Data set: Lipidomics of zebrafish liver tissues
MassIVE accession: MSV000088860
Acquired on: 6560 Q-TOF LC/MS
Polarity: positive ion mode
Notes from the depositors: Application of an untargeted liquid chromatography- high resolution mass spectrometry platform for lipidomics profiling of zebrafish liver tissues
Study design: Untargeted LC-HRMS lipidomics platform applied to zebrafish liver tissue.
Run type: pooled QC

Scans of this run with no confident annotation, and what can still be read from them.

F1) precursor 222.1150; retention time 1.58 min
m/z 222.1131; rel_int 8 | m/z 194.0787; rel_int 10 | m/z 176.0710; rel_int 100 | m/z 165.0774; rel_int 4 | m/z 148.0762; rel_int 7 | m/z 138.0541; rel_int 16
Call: Likely formula C12H15NO3 ([M+H]+, ion C12H16NO3+). Estimated probability 0.88.
Structure candidates for C12H15NO3 [M+H]+, most likely first: 0.14 ethyl 3-methyl-4-oxo-1,5,6,7-tetrahydroindole-2-carboxylate, CCOC(=O)c1[nH]c2c(c1C)C(=O)CCC2 | 0.86 something else
Fragment ions: 222.1131 precursor | 176.0710 C10H10NO2+ (loss of C2H6O) | 148.0762 C9H10NO+ (loss of C3H6O2) | 138.0541 C7H8NO2+ (loss of C5H8O)

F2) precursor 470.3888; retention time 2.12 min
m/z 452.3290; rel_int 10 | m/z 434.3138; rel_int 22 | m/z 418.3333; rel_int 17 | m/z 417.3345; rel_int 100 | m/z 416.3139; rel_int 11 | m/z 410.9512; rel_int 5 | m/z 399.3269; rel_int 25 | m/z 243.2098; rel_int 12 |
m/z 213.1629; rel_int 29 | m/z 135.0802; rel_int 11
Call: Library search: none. Tentative formulas, best first: C27H52NO5+ (score 0.80, explains 71%). Under C27H52NO5+: main product ions: 418.3333 C26H44NO3+, 417.3345 C27H45O3+, 399.3269 C27H43O2+, 243.2098 C18H27+, 213.1629 C16H21+, 135.0802 C9H11O+.

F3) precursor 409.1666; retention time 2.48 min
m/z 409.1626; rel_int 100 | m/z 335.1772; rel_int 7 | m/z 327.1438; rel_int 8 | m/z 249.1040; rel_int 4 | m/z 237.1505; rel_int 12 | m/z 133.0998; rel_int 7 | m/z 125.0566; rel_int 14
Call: Best ion formula, uncertain: C22H26NaO6+. Another ion of the same compound would help confirm this.

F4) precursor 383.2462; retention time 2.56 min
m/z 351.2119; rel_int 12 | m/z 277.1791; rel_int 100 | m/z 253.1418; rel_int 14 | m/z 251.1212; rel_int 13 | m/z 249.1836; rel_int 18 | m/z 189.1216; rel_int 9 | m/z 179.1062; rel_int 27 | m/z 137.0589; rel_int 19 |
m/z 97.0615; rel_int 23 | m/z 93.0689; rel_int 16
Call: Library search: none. Tentative formulas, best first: C21H35O6+ (score 0.56, explains 55%). Under C21H35O6+: main product ions: 277.1791 C17H25O3+, 253.1418 C14H21O4+, 249.1836 C16H25O2+, 179.1062 C11H15O2+, 137.0589 C8H9O2+, 93.0689 C7H9+.

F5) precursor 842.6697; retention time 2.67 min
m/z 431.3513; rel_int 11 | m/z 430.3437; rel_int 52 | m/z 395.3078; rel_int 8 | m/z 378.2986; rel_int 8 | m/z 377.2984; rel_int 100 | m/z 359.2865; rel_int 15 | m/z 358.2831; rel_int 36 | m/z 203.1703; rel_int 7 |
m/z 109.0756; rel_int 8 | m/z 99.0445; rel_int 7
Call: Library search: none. No formula scored well. Small ions: 109.0756 C6H9N2+, 99.0445 C5H7O2+.

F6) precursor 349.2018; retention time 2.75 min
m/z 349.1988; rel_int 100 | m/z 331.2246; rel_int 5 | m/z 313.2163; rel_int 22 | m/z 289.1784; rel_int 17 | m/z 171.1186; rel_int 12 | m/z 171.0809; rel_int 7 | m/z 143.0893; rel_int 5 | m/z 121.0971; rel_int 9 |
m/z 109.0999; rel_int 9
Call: Best ion formula, uncertain: C18H30NaO5+.

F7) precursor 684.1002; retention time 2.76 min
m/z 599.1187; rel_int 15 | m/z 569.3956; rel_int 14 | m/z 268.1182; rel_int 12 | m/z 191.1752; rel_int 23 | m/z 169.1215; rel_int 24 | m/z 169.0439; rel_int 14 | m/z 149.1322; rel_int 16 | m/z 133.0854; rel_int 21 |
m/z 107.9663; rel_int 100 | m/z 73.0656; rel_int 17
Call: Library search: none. No formula scored well. Small ions: 149.1322 C11H17+, 73.0656 C4H9O+.

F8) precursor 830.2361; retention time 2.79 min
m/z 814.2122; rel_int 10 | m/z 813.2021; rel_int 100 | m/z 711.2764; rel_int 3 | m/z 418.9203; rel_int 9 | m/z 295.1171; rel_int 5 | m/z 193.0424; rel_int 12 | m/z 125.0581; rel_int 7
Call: [M+NH4]+ of C42H36O17; best candidate, uncertain: O=C1OCCOCCOC(=O)c2ccc(cc2)C(=O)OCCOC(=O)c2ccc(cc2)C(=O)OCCOC(=O)c2ccc(cc2)C(=O)OCCOC(=O)c2ccc1cc2. Estimated probability 0.51.
Structure candidates for C42H36O17 [M+NH4]+, most likely first: 0.51 O=C1OCCOCCOC(=O)c2ccc(cc2)C(=O)OCCOC(=O)c2ccc(cc2)C(=O)OCCOC(=O)c2ccc(cc2)C(=O)OCCOC(=O)c2ccc1cc2 | 0.49 something else
Fragment ions: 813.2021 C42H37O17+ (loss of NH3) | 295.1171 C15H19O6+

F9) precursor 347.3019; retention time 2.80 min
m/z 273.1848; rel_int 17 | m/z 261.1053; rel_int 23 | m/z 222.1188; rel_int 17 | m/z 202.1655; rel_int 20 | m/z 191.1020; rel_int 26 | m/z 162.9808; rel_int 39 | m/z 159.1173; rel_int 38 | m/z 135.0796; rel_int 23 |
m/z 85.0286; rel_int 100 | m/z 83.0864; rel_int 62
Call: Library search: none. No formula scored well. Small ions: 85.0286 C4H5O2+, 83.0864 C6H11+.

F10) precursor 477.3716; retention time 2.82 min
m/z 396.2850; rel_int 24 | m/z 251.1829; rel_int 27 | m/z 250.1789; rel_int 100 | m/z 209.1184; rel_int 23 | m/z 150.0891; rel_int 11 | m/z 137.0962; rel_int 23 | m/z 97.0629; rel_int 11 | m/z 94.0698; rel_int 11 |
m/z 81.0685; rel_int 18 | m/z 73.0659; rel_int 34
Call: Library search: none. No formula scored well. Small ions: 137.0962 C9H13O+.

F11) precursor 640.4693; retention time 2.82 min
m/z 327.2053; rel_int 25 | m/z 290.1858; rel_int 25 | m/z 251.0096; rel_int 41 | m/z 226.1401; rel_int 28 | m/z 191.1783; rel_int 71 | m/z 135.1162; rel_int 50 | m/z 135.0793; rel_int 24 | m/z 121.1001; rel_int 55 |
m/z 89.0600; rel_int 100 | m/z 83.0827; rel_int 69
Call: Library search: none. No formula scored well. Small ions: 135.1162 C10H15+, 89.0600 C4H9O2+. Possible markers: 89.0600 (polyethylene glycol unit).

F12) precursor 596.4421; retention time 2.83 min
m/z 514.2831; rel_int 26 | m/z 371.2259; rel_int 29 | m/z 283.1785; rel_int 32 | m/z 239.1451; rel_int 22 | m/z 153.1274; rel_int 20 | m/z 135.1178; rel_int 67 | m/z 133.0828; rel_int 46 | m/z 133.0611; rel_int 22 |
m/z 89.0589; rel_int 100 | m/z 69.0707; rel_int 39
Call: Best ion formula, uncertain: C30H62NO10+. Estimated probability 0.57.
Fragment ions: 371.2259 C16H35O9+ | 283.1785 C15H25NO4+• | 153.1274 C10H17O+ | 135.1178 C10H15+ | 89.0589 C4H9O2+ | 69.0707 C5H9+

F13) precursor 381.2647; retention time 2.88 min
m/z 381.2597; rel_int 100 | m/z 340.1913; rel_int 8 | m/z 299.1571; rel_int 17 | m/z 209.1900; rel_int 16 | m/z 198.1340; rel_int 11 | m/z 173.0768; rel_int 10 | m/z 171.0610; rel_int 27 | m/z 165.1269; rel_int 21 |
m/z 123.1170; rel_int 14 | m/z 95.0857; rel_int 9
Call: Best ion formula, uncertain: C20H38NaO5+. Another ion of the same compound would help confirm this.

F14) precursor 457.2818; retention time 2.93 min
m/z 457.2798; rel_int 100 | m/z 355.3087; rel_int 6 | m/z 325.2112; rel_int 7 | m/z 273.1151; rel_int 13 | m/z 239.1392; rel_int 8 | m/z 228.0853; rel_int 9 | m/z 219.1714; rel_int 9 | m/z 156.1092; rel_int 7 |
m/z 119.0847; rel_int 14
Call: Best ion formula, uncertain: C22H42NaO8+. Another ion of the same compound would help confirm this.

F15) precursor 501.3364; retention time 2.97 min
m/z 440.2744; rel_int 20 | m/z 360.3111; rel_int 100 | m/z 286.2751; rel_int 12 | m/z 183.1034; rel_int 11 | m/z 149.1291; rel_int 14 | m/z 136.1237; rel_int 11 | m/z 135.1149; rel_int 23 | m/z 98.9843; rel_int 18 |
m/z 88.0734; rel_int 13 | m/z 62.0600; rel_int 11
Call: Best ion formula, uncertain: C29H45N2O5+.

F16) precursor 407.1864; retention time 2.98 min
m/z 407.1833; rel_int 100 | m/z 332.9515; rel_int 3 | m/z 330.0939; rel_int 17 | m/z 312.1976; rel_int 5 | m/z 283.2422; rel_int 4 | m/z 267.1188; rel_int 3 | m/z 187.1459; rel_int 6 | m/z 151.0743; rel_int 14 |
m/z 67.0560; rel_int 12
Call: Best ion formula, uncertain: C25H27O5+. This scan alone may not settle the call.

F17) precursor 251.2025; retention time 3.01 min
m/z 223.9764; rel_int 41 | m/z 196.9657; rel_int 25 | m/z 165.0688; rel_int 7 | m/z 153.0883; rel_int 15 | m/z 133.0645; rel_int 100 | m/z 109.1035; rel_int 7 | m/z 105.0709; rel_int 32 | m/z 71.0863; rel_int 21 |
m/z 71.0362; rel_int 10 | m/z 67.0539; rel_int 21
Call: Best ion formula, uncertain: C16H27O2+. This spectrum alone may not be enough to confirm it. Estimated probability 0.77.
Fragment ions: 133.0645 C9H9O+ | 71.0863 C5H11+ | 67.0539 C5H7+

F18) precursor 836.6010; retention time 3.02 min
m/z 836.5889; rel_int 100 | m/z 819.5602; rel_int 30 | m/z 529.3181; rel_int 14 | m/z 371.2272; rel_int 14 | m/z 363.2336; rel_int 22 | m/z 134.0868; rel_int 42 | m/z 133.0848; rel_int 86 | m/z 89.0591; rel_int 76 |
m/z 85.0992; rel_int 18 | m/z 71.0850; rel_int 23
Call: Tentatively CCCCCCCCCCOCCOCCOCCOCCOCCOCCOCCOCCOCCOCCOCCOCCOCCOCCOCCO or a related isomer (C40H82O16, [M+NH4]+). Estimated probability 0.50.
Structure candidates for C40H82O16 [M+NH4]+, most likely first: 0.34 CCCCCCCCCCOCCOCCOCCOCCOCCOCCOCCOCCOCCOCCOCCOCCOCCOCCOCCO | 0.66 something else
Fragment ions: 836.5889 precursor | 371.2272 C16H35O9+ | 363.2336 C25H31O2+ | 133.0848 C6H13O3+ | 89.0591 C4H9O2+ | 71.0850 C5H11+

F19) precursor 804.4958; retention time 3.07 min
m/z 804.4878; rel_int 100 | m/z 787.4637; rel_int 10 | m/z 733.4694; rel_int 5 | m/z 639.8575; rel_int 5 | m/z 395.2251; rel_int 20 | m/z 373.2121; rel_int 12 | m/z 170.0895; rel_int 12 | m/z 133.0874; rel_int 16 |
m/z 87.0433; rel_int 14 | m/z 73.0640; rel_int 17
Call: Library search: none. No formula scored well. Mass differences fit NH3 to 787.4637. Small ions: 87.0433 C4H7O2+.

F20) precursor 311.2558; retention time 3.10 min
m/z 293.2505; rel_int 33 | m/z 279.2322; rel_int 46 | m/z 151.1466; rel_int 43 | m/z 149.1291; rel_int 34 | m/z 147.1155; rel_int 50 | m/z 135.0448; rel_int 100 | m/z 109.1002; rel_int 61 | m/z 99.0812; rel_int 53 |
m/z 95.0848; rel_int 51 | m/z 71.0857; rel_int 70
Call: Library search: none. No formula scored well. Small ions: 99.0812 C6H11O+, 95.0848 C7H11+, 71.0857 C5H11+.

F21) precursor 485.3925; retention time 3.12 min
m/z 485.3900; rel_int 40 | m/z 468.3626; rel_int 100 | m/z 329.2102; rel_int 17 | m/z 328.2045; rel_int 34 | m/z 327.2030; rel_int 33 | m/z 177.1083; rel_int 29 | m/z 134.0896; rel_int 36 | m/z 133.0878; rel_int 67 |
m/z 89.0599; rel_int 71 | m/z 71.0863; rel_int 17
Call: Best ion formula, uncertain: C34H49N2+.

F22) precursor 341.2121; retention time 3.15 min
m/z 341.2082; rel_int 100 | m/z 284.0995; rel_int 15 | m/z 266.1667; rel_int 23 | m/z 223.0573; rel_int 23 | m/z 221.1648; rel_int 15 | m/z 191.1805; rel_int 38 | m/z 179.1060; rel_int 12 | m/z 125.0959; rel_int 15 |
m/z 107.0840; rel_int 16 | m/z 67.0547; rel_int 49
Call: Best ion formula, uncertain: C22H29O3+. This scan alone may not settle the call.

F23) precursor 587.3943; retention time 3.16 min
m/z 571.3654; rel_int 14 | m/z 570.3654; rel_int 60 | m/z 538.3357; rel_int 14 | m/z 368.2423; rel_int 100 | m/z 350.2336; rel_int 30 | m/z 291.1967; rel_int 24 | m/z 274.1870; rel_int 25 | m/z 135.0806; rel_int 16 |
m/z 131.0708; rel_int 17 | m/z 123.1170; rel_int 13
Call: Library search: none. Tentative formulas, best first: C30H55N2O9+ (score 0.74, explains 82%). Under C30H55N2O9+: main product ions: 570.3654 C30H52NO9+, 538.3357 C29H48NO8+, 368.2423 C20H34NO5+, 350.2336 C20H32NO4+, 291.1967 C18H27O3+, 135.0806 C9H11O+, 131.0708 C6H11O3+, 123.1170 C9H15+.

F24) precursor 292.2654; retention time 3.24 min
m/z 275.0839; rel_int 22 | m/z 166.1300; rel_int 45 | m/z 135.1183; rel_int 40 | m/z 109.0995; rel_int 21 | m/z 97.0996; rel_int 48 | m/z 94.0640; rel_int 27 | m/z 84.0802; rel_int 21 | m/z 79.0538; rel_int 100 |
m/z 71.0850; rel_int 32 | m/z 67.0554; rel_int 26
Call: Best ion formula, uncertain: C19H34NO+. Another ion of the same compound would help confirm this.

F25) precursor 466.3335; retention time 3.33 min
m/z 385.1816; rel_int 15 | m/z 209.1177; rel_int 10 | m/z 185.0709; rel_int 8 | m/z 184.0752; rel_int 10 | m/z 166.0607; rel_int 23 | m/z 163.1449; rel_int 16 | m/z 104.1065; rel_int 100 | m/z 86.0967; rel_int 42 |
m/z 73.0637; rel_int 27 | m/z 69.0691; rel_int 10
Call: Tentatively the lipid LPC O-15:1 (C23H48NO6P, [M+H]+). Estimated probability 0.52.
Fragment ions: 209.1177 C12H17O3+ | 104.1065 C5H14NO+ | 86.0967 C5H12N+ | 73.0637 C4H9O+ | 69.0691 C5H9+

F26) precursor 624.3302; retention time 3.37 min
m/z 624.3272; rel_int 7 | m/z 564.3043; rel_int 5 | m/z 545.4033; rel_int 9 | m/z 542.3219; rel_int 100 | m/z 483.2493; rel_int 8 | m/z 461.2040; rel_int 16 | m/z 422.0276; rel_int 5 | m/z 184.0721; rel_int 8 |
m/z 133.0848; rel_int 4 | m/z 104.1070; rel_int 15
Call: Tentatively the lipid PC 22:4;O (C30H52NO9P, [M+Na]+). Estimated probability 0.59.
Fragment ions: 624.3272 precursor | 564.3043 C28H48NNaO7P+ (loss of C2H4O2) | 461.2040 C23H35NaO6P+ | 104.1070 C5H14NO+

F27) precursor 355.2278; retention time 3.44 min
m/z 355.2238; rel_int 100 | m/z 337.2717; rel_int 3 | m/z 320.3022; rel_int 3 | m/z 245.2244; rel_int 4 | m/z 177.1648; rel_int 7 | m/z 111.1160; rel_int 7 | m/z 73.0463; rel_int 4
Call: Best ion formula, uncertain: C23H31O3+. This scan alone may not settle the call.

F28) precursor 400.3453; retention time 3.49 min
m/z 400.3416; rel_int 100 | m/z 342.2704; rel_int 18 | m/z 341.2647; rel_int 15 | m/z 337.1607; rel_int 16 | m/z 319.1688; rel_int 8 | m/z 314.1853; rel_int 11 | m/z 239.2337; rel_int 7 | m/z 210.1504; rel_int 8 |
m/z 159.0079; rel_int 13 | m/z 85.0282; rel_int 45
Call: The ion is C23H46NO4+.

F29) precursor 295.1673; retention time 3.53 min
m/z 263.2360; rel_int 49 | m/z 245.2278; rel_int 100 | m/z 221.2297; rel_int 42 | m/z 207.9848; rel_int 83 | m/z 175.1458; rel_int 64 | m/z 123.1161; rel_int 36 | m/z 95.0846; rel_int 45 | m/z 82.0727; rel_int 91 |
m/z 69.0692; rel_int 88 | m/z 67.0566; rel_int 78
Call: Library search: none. No formula scored well. Small ions: 123.1161 C9H15+, 69.0692 C5H9+.

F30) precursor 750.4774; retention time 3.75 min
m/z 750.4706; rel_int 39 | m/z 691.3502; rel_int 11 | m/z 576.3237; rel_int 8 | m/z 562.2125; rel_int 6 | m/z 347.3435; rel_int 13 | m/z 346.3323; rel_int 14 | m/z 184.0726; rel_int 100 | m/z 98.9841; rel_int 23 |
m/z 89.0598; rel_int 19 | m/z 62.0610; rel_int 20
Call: Best ion formula, uncertain: C41H69NO9P+. Estimated probability 0.51.
Fragment ions: 750.4706 precursor | 346.3323 C20H44NO3+ | 184.0726 C5H15NO4P+ | 98.9841 H4O4P+ | 62.0610 C2H8NO+

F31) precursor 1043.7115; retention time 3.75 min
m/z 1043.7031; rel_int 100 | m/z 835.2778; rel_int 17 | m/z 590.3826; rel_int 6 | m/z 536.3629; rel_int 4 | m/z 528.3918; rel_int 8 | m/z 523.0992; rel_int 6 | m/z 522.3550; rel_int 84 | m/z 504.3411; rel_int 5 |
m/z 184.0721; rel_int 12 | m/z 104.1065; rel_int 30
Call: Best ion formula, uncertain: C52H105N2O14P2+.

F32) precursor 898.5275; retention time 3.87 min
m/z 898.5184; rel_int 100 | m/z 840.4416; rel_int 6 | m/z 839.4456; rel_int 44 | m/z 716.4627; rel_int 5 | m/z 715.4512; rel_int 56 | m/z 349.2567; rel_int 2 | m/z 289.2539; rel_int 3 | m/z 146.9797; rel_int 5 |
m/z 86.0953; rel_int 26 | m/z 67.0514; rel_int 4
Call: Likely formula C48H78NO11P ([M+Na]+, ion C48H78NNaO11P+). Likely class: Glycerophospholipids. Estimated probability 0.87.
Fragment ions: 898.5184 precursor | 840.4416 C44H68NNaO11P+ (loss of C4H10) | 839.4456 C45H69NaO11P+ (loss of C3H9N) | 349.2567 C18H37O6+ | 289.2539 C20H33O+ | 86.0953 C5H12N+

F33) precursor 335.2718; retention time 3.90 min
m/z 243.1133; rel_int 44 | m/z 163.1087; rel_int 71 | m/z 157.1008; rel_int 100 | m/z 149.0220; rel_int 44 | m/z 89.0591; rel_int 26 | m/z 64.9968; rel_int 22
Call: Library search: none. No formula scored well. Small ions: 157.1008 C12H13+, 89.0591 C4H9O2+. Possible markers: 89.0591 (polyethylene glycol unit).

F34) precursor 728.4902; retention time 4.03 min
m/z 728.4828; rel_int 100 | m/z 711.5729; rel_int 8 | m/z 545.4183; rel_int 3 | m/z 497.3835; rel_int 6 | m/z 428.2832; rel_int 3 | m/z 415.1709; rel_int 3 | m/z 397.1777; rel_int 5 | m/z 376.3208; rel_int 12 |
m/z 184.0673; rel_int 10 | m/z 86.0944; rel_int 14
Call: Best ion formula, uncertain: C37H72NNaO9P+. This scan alone may not settle the call.
